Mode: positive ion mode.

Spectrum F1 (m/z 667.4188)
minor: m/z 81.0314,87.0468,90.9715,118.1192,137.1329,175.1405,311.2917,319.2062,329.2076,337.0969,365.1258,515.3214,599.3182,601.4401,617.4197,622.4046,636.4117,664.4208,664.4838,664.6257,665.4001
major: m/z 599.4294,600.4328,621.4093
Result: Tentative composition C38H60NaO8+. This scan alone may not settle the call. It comes off at 496 s.
Annotated peaks: 621.4093 C37H58NaO6+ (loss of CH2O2); 329.2076 C19H30NaO3+; 319.2062 C23H27O+; 137.1329 C10H17+; 81.0314 C3H6NaO+

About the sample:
Organism or sample type: Homo sapiens
Mass spectrometer: maXis
Material: feces
Study: Danone fermentation study
Keywords: fecal, fermentation, fermented foods
